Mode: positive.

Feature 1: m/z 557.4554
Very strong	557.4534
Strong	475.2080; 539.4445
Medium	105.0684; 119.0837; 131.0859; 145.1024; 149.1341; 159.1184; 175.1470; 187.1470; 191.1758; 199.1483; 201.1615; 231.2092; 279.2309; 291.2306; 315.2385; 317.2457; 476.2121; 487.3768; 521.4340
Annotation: Ion formula probably C36H61O4+. Estimated probability 0.82. tR 535 s.
Peak assignments: 105.0684 C8H9+; 131.0859 C10H11+; 175.1470 C13H19+; 187.1470 C14H19+; 199.1483 C15H19+; 201.1615 C15H21+; 231.2092 C17H27+; 279.2309 C18H31O2+; 291.2306 C19H31O2+; 317.2457 C21H33O2+; 487.3768 C31H51O4+; 521.4340 C36H57O2+; 539.4445 C36H59O3+; 557.4534 C36H61O4+ (precursor)

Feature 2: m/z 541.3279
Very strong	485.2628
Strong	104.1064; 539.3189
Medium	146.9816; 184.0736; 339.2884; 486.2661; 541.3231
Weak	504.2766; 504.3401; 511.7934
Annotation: Neutral losses: C4H8 to 485.2628. Low-mass fragments fit 104.1064 C5H14NO+. Commonly read as 104.1064 (choline), though other structures fit. tR 539 s.

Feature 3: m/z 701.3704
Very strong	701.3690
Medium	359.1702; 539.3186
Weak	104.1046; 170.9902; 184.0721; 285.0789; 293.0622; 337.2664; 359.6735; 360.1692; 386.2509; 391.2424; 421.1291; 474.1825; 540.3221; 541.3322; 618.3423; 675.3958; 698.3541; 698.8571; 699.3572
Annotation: Ion formula probably C33H58NaO14+. Estimated probability 0.55. tR 505 s.
Peak assignments: 170.9902 C4H4NaO6+; 184.0721 C9H12O4+•; 285.0789 C9H17O10+; 359.1702 C17H27O8+; 391.2424 C21H36NaO5+; 421.1291 C15H26NaO12+; 701.3690 C33H58NaO14+ (precursor)

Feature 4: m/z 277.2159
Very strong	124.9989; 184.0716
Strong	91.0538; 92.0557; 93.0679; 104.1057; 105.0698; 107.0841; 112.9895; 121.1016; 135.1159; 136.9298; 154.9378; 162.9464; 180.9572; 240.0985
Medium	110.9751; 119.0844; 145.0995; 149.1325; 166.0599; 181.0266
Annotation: Low-mass fragments fit 149.1325 C11H17+, 135.1159 C10H15+, 121.1016 C9H13+, 105.0698 C8H9+, 91.0538 C7H7+. Commonly read as 91.0538 (benzyl or tropylium), though other structures fit. tR 504 s.

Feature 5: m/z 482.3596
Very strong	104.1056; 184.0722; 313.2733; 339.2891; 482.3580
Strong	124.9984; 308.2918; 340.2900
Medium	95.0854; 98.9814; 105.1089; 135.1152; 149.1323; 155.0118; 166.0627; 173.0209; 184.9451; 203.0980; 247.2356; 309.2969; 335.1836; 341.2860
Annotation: Tentatively the lipid LPE O-19:0 (C24H52NO6P, [M+H]+). This scan alone may not settle the call. Estimated probability 0.54. tR 534 s.
Peak assignments: 95.0854 C7H11+; 104.1056 C5H14NO+; 124.9984 C2H6O4P+; 135.1152 C10H15+; 149.1323 C11H17+; 166.0627 C5H13NO3P+; 173.0209 C3H10O6P+; 184.0722 C5H15NO4P+; 313.2733 C19H37O3+; 339.2891 C21H39O3+; 482.3580 C24H53NO6P+ (precursor)

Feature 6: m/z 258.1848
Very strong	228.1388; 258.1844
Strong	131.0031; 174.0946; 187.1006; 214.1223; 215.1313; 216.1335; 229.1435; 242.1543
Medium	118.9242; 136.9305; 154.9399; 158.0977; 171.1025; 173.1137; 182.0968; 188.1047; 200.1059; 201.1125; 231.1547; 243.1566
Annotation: Ion formula probably C17H24NO+. Estimated probability 0.83. tR 546 s.
Peak assignments: 171.1025 C12H13N+•; 200.1059 C13H14NO+; 201.1125 C13H15NO+•; 214.1223 C14H16NO+; 215.1313 C14H17NO+•; 228.1388 C15H18NO+; 242.1543 C16H20NO+; 258.1844 C17H24NO+ (precursor)

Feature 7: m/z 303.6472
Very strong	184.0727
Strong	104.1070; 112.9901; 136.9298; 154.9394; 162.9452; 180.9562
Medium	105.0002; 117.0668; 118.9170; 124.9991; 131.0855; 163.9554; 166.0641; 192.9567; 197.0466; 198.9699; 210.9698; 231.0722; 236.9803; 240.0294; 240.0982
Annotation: Unassigned. tR 516 s.

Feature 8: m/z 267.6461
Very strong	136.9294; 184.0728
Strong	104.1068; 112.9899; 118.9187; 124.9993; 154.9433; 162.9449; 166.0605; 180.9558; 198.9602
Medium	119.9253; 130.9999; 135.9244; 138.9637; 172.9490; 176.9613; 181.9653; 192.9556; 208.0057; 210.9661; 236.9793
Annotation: Reads as inorganic or metal-containing ion. This scan alone may not settle the call. Estimated probability 0.72. tR 523 s.

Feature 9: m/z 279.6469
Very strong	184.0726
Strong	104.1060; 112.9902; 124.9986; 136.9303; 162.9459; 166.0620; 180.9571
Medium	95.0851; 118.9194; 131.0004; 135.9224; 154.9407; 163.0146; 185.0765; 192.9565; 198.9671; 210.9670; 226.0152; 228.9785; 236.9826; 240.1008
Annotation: No confident match or formula. tR 510 s.

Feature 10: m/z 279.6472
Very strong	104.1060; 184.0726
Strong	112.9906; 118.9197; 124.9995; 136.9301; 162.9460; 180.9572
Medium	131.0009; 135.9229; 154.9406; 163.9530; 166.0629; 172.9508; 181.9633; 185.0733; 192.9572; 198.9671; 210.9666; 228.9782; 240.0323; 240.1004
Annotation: Unknown. tR 511 s.

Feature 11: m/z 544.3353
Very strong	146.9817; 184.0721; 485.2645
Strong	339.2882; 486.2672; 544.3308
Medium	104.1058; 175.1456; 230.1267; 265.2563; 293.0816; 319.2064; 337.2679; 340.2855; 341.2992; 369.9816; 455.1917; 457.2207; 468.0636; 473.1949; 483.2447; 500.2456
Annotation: Ion formula probably C28H51NO7P+. Class: Glycerophospholipids. Estimated probability 0.58. tR 529 s.
Peak assignments: 104.1058 C5H14NO+; 184.0721 C5H15NO4P+; 339.2882 C21H39O3+; 340.2855 C20H38NO3+; 485.2645 C25H42O7P+

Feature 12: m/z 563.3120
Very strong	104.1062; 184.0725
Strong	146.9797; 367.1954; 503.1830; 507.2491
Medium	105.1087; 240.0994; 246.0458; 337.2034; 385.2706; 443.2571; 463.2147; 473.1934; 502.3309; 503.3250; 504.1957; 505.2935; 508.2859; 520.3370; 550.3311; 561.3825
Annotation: Neutral losses: C4H8 to 507.2491. Low-mass fragments fit 104.1062 C5H14NO+. Commonly read as 104.1062 (choline), though other structures fit. tR 515 s.

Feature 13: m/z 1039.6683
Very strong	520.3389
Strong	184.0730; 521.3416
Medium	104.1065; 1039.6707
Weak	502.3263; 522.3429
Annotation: Ion formula probably C52H101N2O14P2+. Some main peaks are unassigned, so the spectrum may be mixed. tR 512 s.

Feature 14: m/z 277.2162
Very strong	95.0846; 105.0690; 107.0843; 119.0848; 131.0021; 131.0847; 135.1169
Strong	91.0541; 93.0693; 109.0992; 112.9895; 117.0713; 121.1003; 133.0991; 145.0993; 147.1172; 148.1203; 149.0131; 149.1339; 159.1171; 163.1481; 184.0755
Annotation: Low-mass fragments fit 163.1481 C12H19+, 159.1171 C12H15+, 147.1172 C11H15+, 135.1169 C10H15+, 131.0847 C10H11+, 121.1003 C9H13+, 119.0848 C9H11+, 105.0690 C8H9+, 93.0693 C7H9+, 91.0541 C7H7+. Commonly read as 91.0541 (benzyl or tropylium), though other structures fit. tR 540 s.

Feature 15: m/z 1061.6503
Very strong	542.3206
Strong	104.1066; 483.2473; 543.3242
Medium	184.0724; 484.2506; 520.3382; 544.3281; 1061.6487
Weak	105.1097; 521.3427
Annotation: Ion formula probably C52H100N2NaO14P2+. Some main peaks are unassigned, so the spectrum may be mixed. tR 513 s.

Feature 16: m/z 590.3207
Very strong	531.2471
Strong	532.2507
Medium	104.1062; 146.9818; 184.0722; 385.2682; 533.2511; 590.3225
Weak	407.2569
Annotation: Tentatively the lipid LPC 22:6 (C30H50NO7P, [M+Na]+). Estimated probability 0.62. tR 516 s.
Peak assignments: 104.1062 C5H14NO+; 146.9818 C2H5NaO4P+; 531.2471 C27H41NaO7P+; 590.3225 C30H50NNaO7P+ (precursor)

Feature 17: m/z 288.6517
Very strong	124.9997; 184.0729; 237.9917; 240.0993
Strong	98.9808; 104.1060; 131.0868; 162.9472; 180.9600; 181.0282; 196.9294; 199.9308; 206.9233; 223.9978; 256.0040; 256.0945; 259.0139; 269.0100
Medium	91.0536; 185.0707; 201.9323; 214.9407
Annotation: Unknown. tR 513 s.

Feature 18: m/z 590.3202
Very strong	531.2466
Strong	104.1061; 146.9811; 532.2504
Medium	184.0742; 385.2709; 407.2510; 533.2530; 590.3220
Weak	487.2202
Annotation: Tentatively the lipid LPC 22:6 (C30H50NO7P, [M+Na]+). Estimated probability 0.62. tR 514 s.
Peak assignments: 104.1061 C5H14NO+; 146.9811 C2H5NaO4P+; 184.0742 C12H10NO+; 487.2202 C25H37NaO6P+; 531.2466 C27H41NaO7P+

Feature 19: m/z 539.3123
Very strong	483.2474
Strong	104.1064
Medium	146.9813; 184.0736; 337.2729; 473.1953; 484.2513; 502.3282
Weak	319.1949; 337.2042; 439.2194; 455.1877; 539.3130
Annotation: Neutral losses: C4H8 to 483.2474. Low-mass fragments fit 104.1064 C5H14NO+. Commonly read as 104.1064 (choline), though other structures fit. tR 511 s.

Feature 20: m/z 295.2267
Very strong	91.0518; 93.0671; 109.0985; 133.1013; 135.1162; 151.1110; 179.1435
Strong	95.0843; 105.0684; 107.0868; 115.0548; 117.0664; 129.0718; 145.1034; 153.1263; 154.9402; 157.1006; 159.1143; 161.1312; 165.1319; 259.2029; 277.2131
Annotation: Likely formula C18H30O3 ([M+H]+, ion C18H31O3+). tR 544 s.

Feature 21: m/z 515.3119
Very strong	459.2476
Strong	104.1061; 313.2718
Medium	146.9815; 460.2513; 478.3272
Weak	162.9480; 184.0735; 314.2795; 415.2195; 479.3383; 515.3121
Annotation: Neutral losses: C4H8 to 459.2476. Low-mass fragments fit 104.1061 C5H14NO+. Commonly read as 104.1061 (choline), though other structures fit. tR 524 s.

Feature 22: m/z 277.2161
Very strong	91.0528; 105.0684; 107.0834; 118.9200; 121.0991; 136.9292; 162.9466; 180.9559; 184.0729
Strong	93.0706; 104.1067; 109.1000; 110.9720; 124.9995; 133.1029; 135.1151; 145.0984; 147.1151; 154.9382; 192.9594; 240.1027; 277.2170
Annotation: Low-mass fragments fit 93.0706 C7H9+. tR 507 s.

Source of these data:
Organism listed for the study: Mus musculus
MS platform: maXis
Preparation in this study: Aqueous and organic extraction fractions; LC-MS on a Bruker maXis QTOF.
Sample metadata: material: chow diet; extract: aqueous
Study: Mouse dataset
